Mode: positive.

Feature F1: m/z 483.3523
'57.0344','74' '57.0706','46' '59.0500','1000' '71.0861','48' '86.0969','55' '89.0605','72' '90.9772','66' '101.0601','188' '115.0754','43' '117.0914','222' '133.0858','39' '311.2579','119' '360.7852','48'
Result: Likely PPG (8), CC(O)COC(C)COC(C)COC(C)COC(C)COC(C)COC(C)COC(C)CO or a close isomer (C24H50O9, [M+H]+). Likely class: Organooxygen compounds. It comes off at 43.2 min.
Chance of each structure for C24H50O9 [M+H]+: PPG (8), CC(O)COC(C)COC(C)COC(C)COC(C)COC(C)COC(C)COC(C)CO 23%; CC(O)COC(C)COC(C)COC(C)COCC(C)OCC(C)OCC(C)OCC(C)O 13%; none of these 64%

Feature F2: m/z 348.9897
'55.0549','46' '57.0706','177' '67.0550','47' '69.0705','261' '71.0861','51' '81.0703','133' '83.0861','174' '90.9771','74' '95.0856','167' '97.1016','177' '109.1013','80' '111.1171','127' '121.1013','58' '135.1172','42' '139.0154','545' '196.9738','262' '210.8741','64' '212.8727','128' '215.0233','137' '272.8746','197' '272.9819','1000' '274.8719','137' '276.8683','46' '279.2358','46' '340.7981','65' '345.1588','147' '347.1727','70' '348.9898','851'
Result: Likely Tris(1-chloro-2-propyl)phosphate, CC(CCl)OP(=O)(OC(C)CCl)OC(C)CCl or a close isomer (C9H18Cl3O4P, [M+Na]+). Likely class: Organic phosphoric acids and derivatives. It comes off at 43.1 min.
Chance of each structure for C9H18Cl3O4P [M+Na]+: Tris(1-chloro-2-propyl)phosphate, CC(CCl)OP(=O)(OC(C)CCl)OC(C)CCl 29%; Tris(3-chloropropyl) phosphate, O=P(OCCCCl)(OCCCCl)OCCCCl 5%; bis(1-chloropropan-2-yl) 2-chloropropyl phosphate, CC(Cl)COP(=O)(OC(C)CCl)OC(C)CCl 4%; Tris(2-chloropropyl) phosphate, CC(Cl)COP(=O)(OCC(C)Cl)OCC(C)Cl 3%; none of these 59%

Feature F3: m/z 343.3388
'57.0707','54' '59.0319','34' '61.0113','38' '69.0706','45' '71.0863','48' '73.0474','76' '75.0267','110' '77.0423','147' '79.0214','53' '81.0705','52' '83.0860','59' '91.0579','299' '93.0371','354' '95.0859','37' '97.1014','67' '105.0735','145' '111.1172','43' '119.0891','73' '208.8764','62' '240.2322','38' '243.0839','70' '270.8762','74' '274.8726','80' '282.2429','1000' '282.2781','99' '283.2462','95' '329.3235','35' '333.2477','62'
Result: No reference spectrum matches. No confident formula. Small ions: 97.1014 C7H13+, 83.0860 C6H11+, 81.0705 C6H9+. It comes off at 43.2 min.

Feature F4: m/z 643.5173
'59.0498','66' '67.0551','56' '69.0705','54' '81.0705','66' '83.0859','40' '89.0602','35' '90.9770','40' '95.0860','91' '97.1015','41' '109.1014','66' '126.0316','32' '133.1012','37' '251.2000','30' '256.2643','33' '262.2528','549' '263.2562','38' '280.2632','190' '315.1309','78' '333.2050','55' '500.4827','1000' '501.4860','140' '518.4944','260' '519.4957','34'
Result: [M+H]+ of C36H71N2O5P; a weak lead is CCCCCCCCCC=CCCC=CC(O)C(COP(=O)(O)CCN)NC(=O)CCCCCCCCCCCCCCC or something close to it. Likely class: Sphingolipids. It comes off at 43.1 min.
Chance of each structure for C36H71N2O5P [M+H]+: CCCCCCCCCC=CCCC=CC(O)C(COP(=O)(O)CCN)NC(=O)CCCCCCCCCCCCCCC 38%; none of these 62%

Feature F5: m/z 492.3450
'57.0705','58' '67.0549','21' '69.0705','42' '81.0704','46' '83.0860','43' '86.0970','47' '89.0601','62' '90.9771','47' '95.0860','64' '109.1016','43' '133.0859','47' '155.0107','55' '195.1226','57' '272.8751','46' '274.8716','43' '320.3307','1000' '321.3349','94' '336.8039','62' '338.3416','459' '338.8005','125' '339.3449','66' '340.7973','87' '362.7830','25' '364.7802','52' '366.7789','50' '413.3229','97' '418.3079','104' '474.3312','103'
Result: Ion formula C25H51NO6P+; adduct and structure open. It comes off at 43.2 min.

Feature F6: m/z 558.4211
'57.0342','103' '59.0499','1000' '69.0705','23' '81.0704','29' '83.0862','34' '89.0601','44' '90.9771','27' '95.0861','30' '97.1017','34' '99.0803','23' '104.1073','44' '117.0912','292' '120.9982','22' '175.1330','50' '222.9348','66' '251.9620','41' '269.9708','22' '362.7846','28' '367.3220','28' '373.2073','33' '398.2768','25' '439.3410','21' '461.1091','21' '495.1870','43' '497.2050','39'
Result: Fragment formulas: 175.1330 C9H19O3+, 117.0912 C6H13O2+, 59.0499 C3H7O+, 57.0342 C3H5O+. [M+NH4]+ of C27H56O10; best candidate, uncertain: PPG (9), CC(O)COC(C)COC(C)COC(C)COC(C)COC(C)COC(C)COC(C)COC(C)CO. Likely class: Organooxygen compounds. It comes off at 43.2 min.
Chance of each structure for C27H56O10 [M+NH4]+: PPG (9), CC(O)COC(C)COC(C)COC(C)COC(C)COC(C)COC(C)COC(C)COC(C)CO 56%; none of these 44%

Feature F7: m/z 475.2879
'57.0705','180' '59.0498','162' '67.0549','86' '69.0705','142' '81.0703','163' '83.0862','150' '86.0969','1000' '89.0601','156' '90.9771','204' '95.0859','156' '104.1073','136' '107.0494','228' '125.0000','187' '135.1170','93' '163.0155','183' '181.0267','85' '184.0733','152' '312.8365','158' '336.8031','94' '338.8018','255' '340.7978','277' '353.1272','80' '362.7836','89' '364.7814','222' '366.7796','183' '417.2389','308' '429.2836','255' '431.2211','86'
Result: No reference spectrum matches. No confident formula. Losses from the precursor: CH2O2 to 429.2836. Small ions: 107.0494 C7H7O+, 95.0859 C7H11+, 89.0601 C4H9O2+, 86.0969 C5H12N+, 83.0862 C6H11+, 81.0703 C6H9+, 59.0498 C3H7O+, 57.0705 C4H9+. It comes off at 43.2 min.

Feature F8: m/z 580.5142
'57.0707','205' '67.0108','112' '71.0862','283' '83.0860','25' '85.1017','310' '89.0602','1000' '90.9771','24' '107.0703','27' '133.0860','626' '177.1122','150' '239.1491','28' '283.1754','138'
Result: Likely formula C32H66O7 ([M+NH4]+, ion C32H70NO7+). Likely class: Organooxygen compounds. It comes off at 43.1 min.
Chance of each structure for C32H66O7 [M+NH4]+: CCCCCCCCCCOCCOCCOCCOCCOCCOCCOCCCCCCCCCC 10%; CCCCCCCCCCCCCCCCCCCCOCCOCCOCCOCCOCCOCCO (in silico) 10%; none of these 80%

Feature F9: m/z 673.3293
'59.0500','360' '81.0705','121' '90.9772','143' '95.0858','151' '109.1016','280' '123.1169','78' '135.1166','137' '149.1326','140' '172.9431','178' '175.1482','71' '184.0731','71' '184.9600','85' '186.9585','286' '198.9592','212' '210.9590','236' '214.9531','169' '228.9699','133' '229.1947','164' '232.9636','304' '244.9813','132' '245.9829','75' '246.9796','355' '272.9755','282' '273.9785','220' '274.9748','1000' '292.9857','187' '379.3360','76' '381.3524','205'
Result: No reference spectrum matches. No confident formula. Small ions: 149.1326 C11H17+, 135.1166 C10H15+, 123.1169 C9H15+, 109.1016 C8H13+, 95.0858 C7H11+, 81.0705 C6H9+. It comes off at 43.2 min.

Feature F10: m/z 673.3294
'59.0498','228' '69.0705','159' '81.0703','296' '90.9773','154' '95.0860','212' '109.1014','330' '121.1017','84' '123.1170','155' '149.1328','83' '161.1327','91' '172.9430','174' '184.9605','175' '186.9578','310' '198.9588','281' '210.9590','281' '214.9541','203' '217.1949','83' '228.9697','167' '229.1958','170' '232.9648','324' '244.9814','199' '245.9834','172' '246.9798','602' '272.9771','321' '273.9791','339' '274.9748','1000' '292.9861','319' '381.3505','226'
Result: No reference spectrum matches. No confident formula. Small ions: 161.1327 C12H17+, 123.1170 C9H15+, 121.1017 C9H13+, 109.1014 C8H13+, 95.0860 C7H11+, 81.0703 C6H9+, 69.0705 C5H9+, 59.0498 C3H7O+. It comes off at 43.1 min.

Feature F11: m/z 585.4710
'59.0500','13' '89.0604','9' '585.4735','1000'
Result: Likely formula C32H66O7 ([M+Na]+, ion C32H66NaO7+). Likely class: Organooxygen compounds. Another ion of the same compound would help confirm this. It comes off at 43.2 min.

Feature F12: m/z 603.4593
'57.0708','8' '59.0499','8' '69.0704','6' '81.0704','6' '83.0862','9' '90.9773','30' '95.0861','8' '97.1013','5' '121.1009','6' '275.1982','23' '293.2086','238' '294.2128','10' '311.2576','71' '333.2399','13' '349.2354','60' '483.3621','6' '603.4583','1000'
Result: Likely formula C35H64O6 ([M+Na]+, ion C35H64NaO6+). It comes off at 43.2 min.

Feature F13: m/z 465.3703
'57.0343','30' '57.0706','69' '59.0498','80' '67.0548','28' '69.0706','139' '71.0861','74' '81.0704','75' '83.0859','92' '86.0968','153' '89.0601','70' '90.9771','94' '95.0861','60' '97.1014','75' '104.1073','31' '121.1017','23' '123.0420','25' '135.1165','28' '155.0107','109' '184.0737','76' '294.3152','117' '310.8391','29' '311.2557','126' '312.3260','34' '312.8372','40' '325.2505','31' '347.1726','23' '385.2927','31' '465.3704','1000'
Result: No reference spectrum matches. No confident formula. Small ions: 97.1014 C7H13+, 89.0601 C4H9O2+, 86.0968 C5H12N+, 83.0859 C6H11+, 81.0704 C6H9+, 71.0861 C5H11+, 69.0706 C5H9+, 59.0498 C3H7O+. It comes off at 43.3 min.

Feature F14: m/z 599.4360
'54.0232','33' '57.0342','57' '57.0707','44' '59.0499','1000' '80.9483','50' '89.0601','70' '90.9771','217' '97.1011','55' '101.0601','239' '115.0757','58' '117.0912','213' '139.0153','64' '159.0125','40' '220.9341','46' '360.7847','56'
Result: Fragments: 117.0912 C6H13O2+, 101.0601 C5H9O2+, 89.0601 C4H9O2+, 59.0499 C3H7O+. [M+H]+ of C30H62O11; a weak lead is CC(O)COC(C)COC(C)COC(C)COC(C)COCC(C)OCC(C)OCC(C)OCC(C)OCC(C)O or something close to it. Likely class: Organooxygen compounds. It comes off at 43.2 min.
Chance of each structure for C30H62O11 [M+H]+: PPG (10), CC(O)COC(C)COC(C)COC(C)COC(C)COC(C)COC(C)COC(C)COC(C)COC(C)CO 30%; CC(O)COC(C)COC(C)COC(C)COC(C)COCC(C)OCC(C)OCC(C)OCC(C)OCC(C)O 13%; none of these 57%

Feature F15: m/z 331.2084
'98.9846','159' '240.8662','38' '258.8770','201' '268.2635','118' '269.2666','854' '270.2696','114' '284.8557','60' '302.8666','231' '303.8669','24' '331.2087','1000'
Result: Ion formula C15H32NaO6+; adduct and structure open. Another ion of the same compound would help confirm this. Some main peaks are unassigned, so the spectrum may be mixed. It comes off at 43.2 min.

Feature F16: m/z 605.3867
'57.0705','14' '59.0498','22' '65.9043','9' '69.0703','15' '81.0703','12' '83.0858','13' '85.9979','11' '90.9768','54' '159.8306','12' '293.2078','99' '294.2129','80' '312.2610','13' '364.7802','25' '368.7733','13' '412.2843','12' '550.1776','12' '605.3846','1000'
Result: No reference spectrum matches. No confident formula. Small ions: 83.0858 C6H11+, 81.0703 C6H9+, 69.0703 C5H9+, 59.0498 C3H7O+, 57.0705 C4H9+. It comes off at 43.2 min.

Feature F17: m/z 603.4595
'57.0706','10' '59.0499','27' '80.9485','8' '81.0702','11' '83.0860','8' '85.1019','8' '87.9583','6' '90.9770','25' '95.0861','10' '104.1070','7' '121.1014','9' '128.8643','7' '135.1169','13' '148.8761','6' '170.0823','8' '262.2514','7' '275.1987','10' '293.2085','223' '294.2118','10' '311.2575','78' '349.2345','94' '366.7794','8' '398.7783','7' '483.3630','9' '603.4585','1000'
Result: Likely formula C35H64O6 ([M+Na]+, ion C35H64NaO6+). It comes off at 43.3 min.

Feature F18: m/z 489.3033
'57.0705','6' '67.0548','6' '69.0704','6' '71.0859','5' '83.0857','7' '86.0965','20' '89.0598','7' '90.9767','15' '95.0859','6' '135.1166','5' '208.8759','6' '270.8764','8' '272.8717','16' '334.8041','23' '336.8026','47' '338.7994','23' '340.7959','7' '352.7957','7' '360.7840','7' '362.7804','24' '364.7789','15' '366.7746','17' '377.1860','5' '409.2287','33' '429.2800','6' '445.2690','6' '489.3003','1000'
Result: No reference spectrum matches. No confident formula. Small ions: 95.0859 C7H11+, 89.0598 C4H9O2+, 86.0965 C5H12N+, 83.0857 C6H11+, 71.0859 C5H11+, 69.0704 C5H9+, 67.0548 C5H7+, 57.0705 C4H9+. It comes off at 43.2 min.

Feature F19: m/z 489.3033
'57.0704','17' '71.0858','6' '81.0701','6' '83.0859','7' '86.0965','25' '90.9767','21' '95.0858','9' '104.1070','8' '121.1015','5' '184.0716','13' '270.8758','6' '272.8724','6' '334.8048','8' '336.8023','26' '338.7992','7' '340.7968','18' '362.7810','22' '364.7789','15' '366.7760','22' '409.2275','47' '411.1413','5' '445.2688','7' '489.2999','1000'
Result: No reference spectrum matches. No confident formula. Small ions: 121.1015 C9H13+, 104.1070 C5H14NO+, 95.0858 C7H11+, 86.0965 C5H12N+, 83.0859 C6H11+, 81.0701 C6H9+, 71.0858 C5H11+, 57.0704 C4H9+. It comes off at 43.3 min.

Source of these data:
Organism: Bathymodiolus azoricus
MS platform: Q Exactive
Preparation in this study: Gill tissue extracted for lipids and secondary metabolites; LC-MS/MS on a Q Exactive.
Material: gill tissue
Data set: Bathymodiolus comp
MassIVE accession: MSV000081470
